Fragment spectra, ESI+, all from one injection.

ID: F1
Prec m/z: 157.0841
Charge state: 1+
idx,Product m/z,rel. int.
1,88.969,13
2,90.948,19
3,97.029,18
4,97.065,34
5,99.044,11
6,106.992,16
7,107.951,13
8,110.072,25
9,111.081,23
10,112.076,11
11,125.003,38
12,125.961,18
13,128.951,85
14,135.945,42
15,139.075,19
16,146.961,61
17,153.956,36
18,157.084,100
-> Tentative composition C6H14NaO3+. The call may need more than this one scan. Some main peaks are unassigned, so the spectrum may be mixed. tR 0.6 min.

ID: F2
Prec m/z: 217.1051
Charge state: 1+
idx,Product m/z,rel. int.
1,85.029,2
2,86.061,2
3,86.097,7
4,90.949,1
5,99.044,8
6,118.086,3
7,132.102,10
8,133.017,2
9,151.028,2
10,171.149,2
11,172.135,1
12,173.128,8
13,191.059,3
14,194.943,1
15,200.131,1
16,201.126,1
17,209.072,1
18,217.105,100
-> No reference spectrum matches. Formula: undetermined. Small ions: 86.097 C5H12N+, 86.061 C4H8NO+. Often a marker: 86.097 (leucine or isoleucine immonium); isomers are possible. tR 0.5 min.

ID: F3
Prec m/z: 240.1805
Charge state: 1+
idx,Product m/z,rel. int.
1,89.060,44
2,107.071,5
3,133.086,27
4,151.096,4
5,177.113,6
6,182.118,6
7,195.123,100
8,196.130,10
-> Likely 3,6,9,12-Tetraoxatetradecan-1-ol, CCOCCOCCOCCOCCO (C10H22O5, [M+NH4]+). Likely class: Organooxygen compounds. Confidence 0.72. tR 0.5 min.
Peak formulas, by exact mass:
  89.060 C4H9O2+
  107.071 C4H11O3+
  151.096 C6H15O4+ (loss of C4H11NO)
  177.113 C8H17O4+ (loss of C2H9NO)
  195.123 C8H19O5+ (loss of C2H7N)
Ranked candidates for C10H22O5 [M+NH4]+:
  3,6,9,12-Tetraoxatetradecan-1-ol, CCOCCOCCOCCOCCO, p=72%
  other, p=28%

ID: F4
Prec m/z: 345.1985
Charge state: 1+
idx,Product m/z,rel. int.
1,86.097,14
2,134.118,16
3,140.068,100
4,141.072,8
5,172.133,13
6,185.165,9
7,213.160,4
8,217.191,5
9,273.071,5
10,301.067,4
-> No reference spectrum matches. Formula: undetermined. Small ions: 134.118 C6H16NO2+, 86.097 C5H12N+. tR 0.6 min.

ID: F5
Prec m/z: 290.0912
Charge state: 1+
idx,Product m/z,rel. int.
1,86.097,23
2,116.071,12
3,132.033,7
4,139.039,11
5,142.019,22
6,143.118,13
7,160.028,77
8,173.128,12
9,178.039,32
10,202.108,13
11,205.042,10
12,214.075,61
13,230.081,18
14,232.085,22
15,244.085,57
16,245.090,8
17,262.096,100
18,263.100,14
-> Reads as metal adduct ion. Confidence 0.57. tR 0.6 min.

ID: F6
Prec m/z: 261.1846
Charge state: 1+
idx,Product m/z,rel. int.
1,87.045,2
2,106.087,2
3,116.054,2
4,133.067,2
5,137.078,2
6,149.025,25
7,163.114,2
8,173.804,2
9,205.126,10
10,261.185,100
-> Tentative composition C17H25O2+. A better scan would help confirm this. tR 0.4 min.

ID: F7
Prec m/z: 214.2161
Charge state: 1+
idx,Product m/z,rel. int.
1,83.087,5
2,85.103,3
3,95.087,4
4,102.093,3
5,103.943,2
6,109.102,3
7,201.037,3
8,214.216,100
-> Tentative composition C13H28NO+. A better scan would help confirm this. tR 0.4 min.

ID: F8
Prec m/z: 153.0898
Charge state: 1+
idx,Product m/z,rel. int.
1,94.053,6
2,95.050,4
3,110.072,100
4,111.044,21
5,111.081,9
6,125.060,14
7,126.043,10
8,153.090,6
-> Likely formula C9H12O2 ([M+H]+, ion C9H13O2+). tR 0.4 min.

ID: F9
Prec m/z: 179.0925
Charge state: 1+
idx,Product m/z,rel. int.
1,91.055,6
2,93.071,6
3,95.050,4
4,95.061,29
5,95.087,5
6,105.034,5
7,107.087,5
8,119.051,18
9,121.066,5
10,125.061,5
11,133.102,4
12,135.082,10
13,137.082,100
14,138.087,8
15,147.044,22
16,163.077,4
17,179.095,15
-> Tentative composition C8H11N4O+. A better scan would help confirm this. Confidence 0.78. tR 0.4 min.
Peak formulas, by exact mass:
  95.050 C6H7O+ (loss of C2H4N4)
  95.061 C5H7N2+ (loss of C3H4N2O)
  137.082 C6H9N4+ (loss of C2H2O)
  179.095 C8H11N4O+ (precursor)

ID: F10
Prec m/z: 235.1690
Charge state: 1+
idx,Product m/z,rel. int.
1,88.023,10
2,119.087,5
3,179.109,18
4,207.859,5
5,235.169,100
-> Tentative composition C15H23O2+. tR 0.5 min.

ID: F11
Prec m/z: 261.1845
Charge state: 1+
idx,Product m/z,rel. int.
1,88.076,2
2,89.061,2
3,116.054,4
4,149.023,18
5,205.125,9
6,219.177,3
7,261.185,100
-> Tentative composition C17H25O2+. The call may need more than this one scan. tR 0.5 min.

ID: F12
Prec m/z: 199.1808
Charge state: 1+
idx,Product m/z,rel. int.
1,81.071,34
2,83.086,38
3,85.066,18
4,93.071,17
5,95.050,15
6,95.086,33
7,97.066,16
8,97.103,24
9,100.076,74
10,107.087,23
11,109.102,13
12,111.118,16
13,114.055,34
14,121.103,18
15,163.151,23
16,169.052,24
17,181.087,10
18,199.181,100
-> Tentative composition C11H23N2O+. Another ion of the same compound would help confirm this. tR 0.4 min.

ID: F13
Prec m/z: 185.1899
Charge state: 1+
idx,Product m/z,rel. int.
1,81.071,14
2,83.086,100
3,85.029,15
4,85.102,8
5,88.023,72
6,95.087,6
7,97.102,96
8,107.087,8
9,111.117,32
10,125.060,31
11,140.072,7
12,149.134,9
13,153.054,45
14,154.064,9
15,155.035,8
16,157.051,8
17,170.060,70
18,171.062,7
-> Likely formula C12H24O ([M+H]+, ion C12H25O+). tR 0.5 min.

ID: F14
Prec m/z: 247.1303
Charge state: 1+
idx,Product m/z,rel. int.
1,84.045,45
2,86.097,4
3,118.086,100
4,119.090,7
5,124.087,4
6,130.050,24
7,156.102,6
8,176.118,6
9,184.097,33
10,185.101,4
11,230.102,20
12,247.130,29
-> Likely gamma-glutamylvaline, CC(C)C(NC(=O)CCC(N)C(=O)O)C(=O)O (C10H18N2O5, [M+H]+). Confidence 0.70. tR 0.5 min.
Peak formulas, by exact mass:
  84.045 C4H6NO+
  86.097 C5H12N+
  118.086 C5H12NO2+
  130.050 C5H8NO3+
  156.102 C8H14NO2+ (loss of C2H5NO3)
  184.097 C9H14NO3+ (loss of CH5NO2)
  230.102 C10H16NO5+ (loss of NH3)
  247.130 C10H19N2O5+ (precursor)
Ranked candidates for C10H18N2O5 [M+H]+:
  gamma-glutamylvaline, CC(C)C(NC(=O)CCC(N)C(=O)O)C(=O)O, p=70%
  2-amino-5-[[(1S)-1-carboxybutyl]amino]-5-oxopentanoic acid, CCCC(NC(=O)CCC(N)C(=O)O)C(=O)O, p=8%
  other, p=22%

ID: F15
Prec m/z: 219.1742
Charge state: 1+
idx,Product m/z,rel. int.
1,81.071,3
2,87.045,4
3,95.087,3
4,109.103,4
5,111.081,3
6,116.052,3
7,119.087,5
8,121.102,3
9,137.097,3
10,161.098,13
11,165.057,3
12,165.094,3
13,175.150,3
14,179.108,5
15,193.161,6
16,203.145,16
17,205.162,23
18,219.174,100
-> Tentative composition C15H23O+. tR 0.5 min.

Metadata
Listed for the study as a whole: Homo sapiens, environmental samples
Acquired on: Orbitrap (Q-Exactive)
Study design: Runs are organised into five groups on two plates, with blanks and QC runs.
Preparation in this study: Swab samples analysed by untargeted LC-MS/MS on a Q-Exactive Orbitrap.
Run details: material: swab
